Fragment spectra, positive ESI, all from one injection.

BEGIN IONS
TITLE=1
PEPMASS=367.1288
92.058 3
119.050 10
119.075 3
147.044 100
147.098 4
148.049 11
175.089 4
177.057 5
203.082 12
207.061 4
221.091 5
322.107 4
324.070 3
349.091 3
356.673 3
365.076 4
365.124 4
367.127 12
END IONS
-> Ion C20H19N2O5+, likely [M+H]+ of C20H18N2O5; structure open. A better scan would help confirm this. Retention time: 118 s.
Structure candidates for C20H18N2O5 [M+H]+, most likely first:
- O=C(O)C1CC2(O)c3ccccc3NC2N1C(=O)C=Cc1ccc(O)cc1 (in silico): 0.08
- O=C(C=Cc1ccc(O)cc1)NC(Cc1c[nH]c2ccc(O)cc12)C(=O)O: 0.07
- other: 0.85
Annotated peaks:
- m/z 221.091 C11H13N2O3+
- m/z 203.082 C11H11N2O2+
- m/z 147.044 C9H7O2+
- m/z 119.050 C8H7O+

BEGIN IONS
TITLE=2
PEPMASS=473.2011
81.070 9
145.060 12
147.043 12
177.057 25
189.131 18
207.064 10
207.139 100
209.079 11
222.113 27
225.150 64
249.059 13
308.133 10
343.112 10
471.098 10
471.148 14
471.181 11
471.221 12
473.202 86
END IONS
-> Tentative composition C22H33O11+. Retention time: 126 s.
Annotated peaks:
- m/z 473.202 C22H33O11+ precursor
- m/z 249.059 C9H13O8+
- m/z 225.150 C13H21O3+
- m/z 209.079 C11H13O4+
- m/z 207.139 C13H19O2+
- m/z 207.064 C11H11O4+
- m/z 147.043 C9H7O2+
- m/z 81.070 C6H9+

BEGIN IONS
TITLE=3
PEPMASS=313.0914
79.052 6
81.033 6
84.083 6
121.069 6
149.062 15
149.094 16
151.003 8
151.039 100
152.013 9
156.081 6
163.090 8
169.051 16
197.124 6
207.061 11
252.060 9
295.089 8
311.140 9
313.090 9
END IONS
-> Tentative composition C14H17O8+. Retention time: 139 s.
Annotated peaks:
- m/z 313.090 C14H17O8+ precursor
- m/z 151.039 C8H7O3+
- m/z 81.033 C5H5O+

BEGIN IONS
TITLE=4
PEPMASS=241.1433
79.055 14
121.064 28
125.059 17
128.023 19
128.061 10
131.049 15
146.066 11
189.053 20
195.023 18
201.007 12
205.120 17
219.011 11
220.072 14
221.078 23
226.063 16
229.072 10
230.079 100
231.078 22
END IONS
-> Tentative composition C13H21O4+. This ion alone may not settle the call. Some main peaks are unassigned, so the spectrum may be mixed. Retention time: 117 s.

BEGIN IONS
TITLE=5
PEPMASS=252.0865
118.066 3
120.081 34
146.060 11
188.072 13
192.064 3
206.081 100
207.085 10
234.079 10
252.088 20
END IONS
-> [M+H]+ of C12H13NO5, probably n-carboxyacetyl-d-phenylalanine, O=C(O)CC(=O)NC(Cc1ccccc1)C(=O)O. Likely class: Carboxylic acids and derivatives. Retention time: 120 s.
Structure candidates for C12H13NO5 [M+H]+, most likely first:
- n-carboxyacetyl-d-phenylalanine, O=C(O)CC(=O)NC(Cc1ccccc1)C(=O)O: 0.74
- other: 0.26
Annotated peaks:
- m/z 252.088 C12H14NO5+ precursor
- m/z 206.081 C11H12NO3+ loss of CH2O2
- m/z 188.072 C11H10NO2+ loss of CH2O2 + H2O
- m/z 146.060 C9H8NO+
- m/z 120.081 C8H10N+ phenylalanine immonium

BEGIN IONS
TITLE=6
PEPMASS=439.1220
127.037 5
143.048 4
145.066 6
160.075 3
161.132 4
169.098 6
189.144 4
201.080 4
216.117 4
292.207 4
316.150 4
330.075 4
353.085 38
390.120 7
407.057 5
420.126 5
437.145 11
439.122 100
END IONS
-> Ion C18H24NaO11+, likely [M+Na]+ of C18H24O11; structure open. A better scan would help confirm this. Retention time: 138 s.
Structure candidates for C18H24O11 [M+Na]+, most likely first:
- COc1cc(C(=O)OCC2OC(OC(C)(C)C(=O)O)C(O)C(O)C2O)ccc1O (in silico): 0.17
- other: 0.83
Annotated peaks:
- m/z 439.122 C18H24NaO11+ precursor
- m/z 161.132 C12H17+
- m/z 145.066 C10H9O+
- m/z 127.037 C4H8NaO3+

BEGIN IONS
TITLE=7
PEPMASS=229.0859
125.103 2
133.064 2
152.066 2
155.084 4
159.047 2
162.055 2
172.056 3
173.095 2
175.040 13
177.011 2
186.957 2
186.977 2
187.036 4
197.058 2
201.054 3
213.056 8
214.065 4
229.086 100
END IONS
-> Composition C14H13O3+; not identified further. Retention time: 118 s.

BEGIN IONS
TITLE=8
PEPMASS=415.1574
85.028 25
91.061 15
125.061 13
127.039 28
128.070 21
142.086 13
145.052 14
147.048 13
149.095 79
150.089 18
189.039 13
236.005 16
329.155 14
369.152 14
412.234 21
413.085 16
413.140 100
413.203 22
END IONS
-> Neutral losses: CH2O2 to 369.152, C3H2O3 to 329.155. By mass alone: 85.028 C4H5O2+. Retention time: 128 s.

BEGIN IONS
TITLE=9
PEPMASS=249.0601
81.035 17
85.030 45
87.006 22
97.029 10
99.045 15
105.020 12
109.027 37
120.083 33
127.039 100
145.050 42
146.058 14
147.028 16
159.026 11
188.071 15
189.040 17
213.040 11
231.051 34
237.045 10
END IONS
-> Tentative composition C9H13O8+. Possibly formed in the source. Retention time: 120 s.
Annotated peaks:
- m/z 231.051 C9H11O7+ loss of H2O
- m/z 213.040 C9H9O6+ loss of 2 H2O
- m/z 189.040 C7H9O6+ loss of C2H4O2
- m/z 147.028 C5H7O5+
- m/z 145.050 C6H9O4+
- m/z 127.039 C6H7O3+
- m/z 109.027 C6H5O2+
- m/z 99.045 C5H7O2+
- m/z 97.029 C5H5O2+
- m/z 87.006 C3H3O3+
- m/z 81.035 C5H5O+

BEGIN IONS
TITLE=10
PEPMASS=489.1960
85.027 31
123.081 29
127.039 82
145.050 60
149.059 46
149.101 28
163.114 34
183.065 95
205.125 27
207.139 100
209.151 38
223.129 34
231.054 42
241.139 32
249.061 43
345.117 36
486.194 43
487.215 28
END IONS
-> Tentative composition C22H33O12+. Retention time: 135 s.
Annotated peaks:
- m/z 345.117 C15H21O9+
- m/z 249.061 C9H13O8+
- m/z 207.139 C13H19O2+
- m/z 183.065 C9H11O4+
- m/z 149.059 C9H9O2+
- m/z 145.050 C6H9O4+
- m/z 127.039 C6H7O3+
- m/z 123.081 C8H11O+
- m/z 85.027 C4H5O2+

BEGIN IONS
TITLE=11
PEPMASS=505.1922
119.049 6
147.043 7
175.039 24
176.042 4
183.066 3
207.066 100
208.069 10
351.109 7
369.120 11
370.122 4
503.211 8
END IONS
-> Tentatively COc1cc(C=CC(=O)OCC2OC(OCC(O)C(C)(O)CO)C(O)C(O)C2O)cc(OC)c1O or a related isomer (C22H32O13, [M+H]+). Likely class: Fatty Acyls. Retention time: 123 s.
Structure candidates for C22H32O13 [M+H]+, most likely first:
- COc1cc(C=CC(=O)OCC2OC(OCC(O)C(C)(O)CO)C(O)C(O)C2O)cc(OC)c1O: 0.25
- COc1cc(C=CC(=O)OCC2OC(OCC(C)(O)C(O)CO)C(O)C(O)C2O)cc(OC)c1O: 0.10
- other: 0.65
Annotated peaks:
- m/z 369.120 C17H21O9+
- m/z 207.066 C11H11O4+
- m/z 175.039 C10H7O3+
- m/z 147.043 C9H7O2+
- m/z 119.049 C8H7O+

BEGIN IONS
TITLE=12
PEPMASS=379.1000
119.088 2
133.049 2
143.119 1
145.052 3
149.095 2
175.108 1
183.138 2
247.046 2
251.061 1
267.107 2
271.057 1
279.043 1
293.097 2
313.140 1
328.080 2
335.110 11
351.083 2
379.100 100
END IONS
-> Ion C16H20NaO9+, likely [M+Na]+ of C16H20O9; structure open. This ion alone may not settle the call. Retention time: 129 s.
Annotated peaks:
- m/z 379.100 C16H20NaO9+ precursor
- m/z 335.110 C15H20NaO7+ loss of CO2
- m/z 293.097 C13H18NaO6+ loss of C3H2O3
- m/z 271.057 C13H12NaO5+
- m/z 247.046 C9H11O8+
- m/z 175.108 C10H16NaO+
- m/z 149.095 C10H13O+
- m/z 133.049 C5H9O4+

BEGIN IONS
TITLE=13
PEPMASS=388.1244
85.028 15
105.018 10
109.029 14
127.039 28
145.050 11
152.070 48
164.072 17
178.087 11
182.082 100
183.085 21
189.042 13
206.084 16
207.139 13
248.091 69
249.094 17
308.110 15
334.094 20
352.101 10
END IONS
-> Ion C16H22NO10+, likely [M+H]+ of C16H21NO10; structure open. Retention time: 127 s.
Annotated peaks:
- m/z 352.101 C16H18NO8+ loss of 2 H2O
- m/z 334.094 C16H16NO7+ loss of 3 H2O
- m/z 308.110 C15H18NO6+ loss of CH4O4
- m/z 248.091 C13H14NO4+
- m/z 207.139 C13H19O2+
- m/z 182.082 C9H12NO3+
- m/z 178.087 C10H12NO2+
- m/z 152.070 C8H10NO2+
- m/z 145.050 C6H9O4+
- m/z 127.039 C6H7O3+
- m/z 109.029 C6H5O2+
- m/z 105.018 C3H5O4+
- m/z 85.028 C4H5O2+

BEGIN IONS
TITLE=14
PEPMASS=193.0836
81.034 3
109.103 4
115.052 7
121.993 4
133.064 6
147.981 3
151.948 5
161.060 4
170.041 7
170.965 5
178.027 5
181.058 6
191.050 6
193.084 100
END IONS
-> Tentative composition C9H14NaO3+. A better scan would help confirm this. Retention time: 117 s.

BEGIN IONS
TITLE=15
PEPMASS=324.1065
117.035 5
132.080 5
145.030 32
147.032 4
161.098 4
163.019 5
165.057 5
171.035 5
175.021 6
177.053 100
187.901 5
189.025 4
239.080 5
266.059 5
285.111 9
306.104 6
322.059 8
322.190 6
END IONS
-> Tentative composition C15H18NO7+. A better scan would help confirm this. Retention time: 115 s.
Annotated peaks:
- m/z 177.053 C10H9O3+
- m/z 132.080 C9H10N+

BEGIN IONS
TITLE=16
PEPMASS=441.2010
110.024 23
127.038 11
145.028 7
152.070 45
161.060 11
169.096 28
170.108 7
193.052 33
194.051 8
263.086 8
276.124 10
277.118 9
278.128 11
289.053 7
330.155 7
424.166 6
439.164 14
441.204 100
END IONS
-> Ion C24H29N2O6+, likely [M+H]+ of C24H28N2O6; structure open. A better scan would help confirm this. Retention time: 125 s.
Annotated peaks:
- m/z 441.204 C24H29N2O6+ precursor
- m/z 277.118 C14H17N2O4+
- m/z 276.124 C15H18NO4+
- m/z 263.086 C21H11+
- m/z 169.096 C8H13N2O2+
- m/z 161.060 C10H9O2+
- m/z 152.070 C8H10NO2+
- m/z 145.028 C9H5O2+
- m/z 127.038 C6H7O3+
- m/z 110.024 C5H4NO2+

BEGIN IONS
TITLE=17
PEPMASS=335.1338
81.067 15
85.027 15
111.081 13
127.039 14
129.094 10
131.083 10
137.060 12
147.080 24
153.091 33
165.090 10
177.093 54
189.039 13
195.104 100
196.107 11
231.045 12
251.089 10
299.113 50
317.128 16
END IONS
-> Composition C14H23O9+; not identified further. This ion alone may not settle the call. Some main peaks are unassigned, so the spectrum may be mixed. Retention time: 122 s.

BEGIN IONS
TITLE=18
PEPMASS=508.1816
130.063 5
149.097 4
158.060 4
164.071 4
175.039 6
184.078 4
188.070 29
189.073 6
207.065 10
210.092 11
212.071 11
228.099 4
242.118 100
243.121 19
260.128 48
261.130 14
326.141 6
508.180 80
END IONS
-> Ion C24H30NO11+, likely [M+H]+ of C24H29NO11; structure open. Retention time: 128 s.
Annotated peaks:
- m/z 508.180 C24H30NO11+ precursor
- m/z 326.141 C19H20NO4+
- m/z 260.128 C15H18NO3+
- m/z 242.118 C15H16NO2+
- m/z 212.071 C13H10NO2+
- m/z 210.092 C14H12NO+
- m/z 207.065 C11H11O4+
- m/z 188.070 C11H10NO2+
- m/z 175.039 C10H7O3+
- m/z 149.097 C10H13O+

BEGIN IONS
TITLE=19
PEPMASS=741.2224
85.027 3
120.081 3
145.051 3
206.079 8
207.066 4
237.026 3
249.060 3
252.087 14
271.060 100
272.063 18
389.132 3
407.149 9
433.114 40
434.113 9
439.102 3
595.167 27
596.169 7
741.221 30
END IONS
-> Ion C33H41O19+, likely [M+H]+ of C33H40O19; structure open. Retention time: 119 s.
Annotated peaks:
- m/z 741.221 C33H41O19+ precursor
- m/z 595.167 C27H31O15+
- m/z 433.114 C21H21O10+
- m/z 407.149 C24H23O6+
- m/z 271.060 C15H11O5+

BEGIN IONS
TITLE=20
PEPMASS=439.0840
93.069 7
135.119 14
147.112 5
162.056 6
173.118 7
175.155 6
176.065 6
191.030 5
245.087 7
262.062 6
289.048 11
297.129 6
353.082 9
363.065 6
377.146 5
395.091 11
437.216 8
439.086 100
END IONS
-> Tentative composition C17H20NaO12+. A better scan would help confirm this. Retention time: 142 s.

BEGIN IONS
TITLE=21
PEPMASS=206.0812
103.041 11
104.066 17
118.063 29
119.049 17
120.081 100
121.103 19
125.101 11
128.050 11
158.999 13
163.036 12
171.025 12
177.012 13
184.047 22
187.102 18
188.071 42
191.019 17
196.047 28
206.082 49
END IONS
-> Tentative composition C11H12NO3+. Possibly formed in the source. Retention time: 119 s.
Annotated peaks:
- m/z 206.082 C11H12NO3+ precursor
- m/z 188.071 C11H10NO2+ loss of H2O
- m/z 128.050 C9H6N+ loss of C2H6O3
- m/z 120.081 C8H10N+ loss of C3H2O3
- m/z 119.049 C8H7O+ loss of C3H5NO2
- m/z 118.063 C8H8N+ loss of C3H4O3

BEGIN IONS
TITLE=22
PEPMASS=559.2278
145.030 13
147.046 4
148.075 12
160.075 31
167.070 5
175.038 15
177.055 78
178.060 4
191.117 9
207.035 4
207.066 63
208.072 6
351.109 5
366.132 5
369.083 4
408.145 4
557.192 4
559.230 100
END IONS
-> Tentative composition C28H35N2O10+. Retention time: 142 s.
Annotated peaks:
- m/z 559.230 C28H35N2O10+ precursor
- m/z 408.145 C23H22NO6+
- m/z 369.083 C16H17O10+
- m/z 366.132 C21H20NO5+
- m/z 351.109 C17H19O8+
- m/z 207.066 C11H11O4+
- m/z 191.117 C11H15N2O+
- m/z 177.055 C10H9O3+
- m/z 175.038 C10H7O3+
- m/z 167.070 C9H11O3+
- m/z 160.075 C10H10NO+
- m/z 148.075 C9H10NO+

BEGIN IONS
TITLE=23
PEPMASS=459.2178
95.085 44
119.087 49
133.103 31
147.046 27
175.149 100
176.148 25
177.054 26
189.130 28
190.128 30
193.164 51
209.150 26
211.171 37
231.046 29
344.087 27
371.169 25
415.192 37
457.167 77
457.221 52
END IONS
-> Tentative composition C22H35O10+. A better scan would help confirm this. Retention time: 126 s.

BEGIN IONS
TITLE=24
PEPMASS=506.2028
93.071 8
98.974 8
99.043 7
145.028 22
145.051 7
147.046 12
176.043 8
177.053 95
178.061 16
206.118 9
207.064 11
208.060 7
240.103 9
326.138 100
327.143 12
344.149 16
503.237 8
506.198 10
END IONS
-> Tentative composition C25H32NO10+. A better scan would help confirm this. Retention time: 142 s.
Annotated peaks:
- m/z 506.198 C25H32NO10+ precursor
- m/z 344.149 C19H22NO5+
- m/z 326.138 C19H20NO4+
- m/z 240.103 C15H14NO2+
- m/z 208.060 C10H10NO4+
- m/z 207.064 C11H11O4+
- m/z 206.118 C12H16NO2+
- m/z 177.053 C10H9O3+
- m/z 145.028 C9H5O2+
- m/z 99.043 C5H7O2+
- m/z 93.071 C7H9+

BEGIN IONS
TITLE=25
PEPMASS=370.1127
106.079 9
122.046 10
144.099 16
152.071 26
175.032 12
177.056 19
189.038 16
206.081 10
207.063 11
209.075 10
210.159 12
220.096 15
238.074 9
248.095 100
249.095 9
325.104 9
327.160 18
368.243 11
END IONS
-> Tentative composition C16H20NO9+. This ion alone may not settle the call. Retention time: 127 s.

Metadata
Sample origin: Citrus sinensis
MS platform: maXis 4G
Preparation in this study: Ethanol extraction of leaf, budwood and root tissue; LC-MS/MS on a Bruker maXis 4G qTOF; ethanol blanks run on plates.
Setting: orchard grove
Material: Budwood
Strain: Valencia scion
Genotype: rootstock Swingle
Disease rating: 3
Extract: ethanol
Project: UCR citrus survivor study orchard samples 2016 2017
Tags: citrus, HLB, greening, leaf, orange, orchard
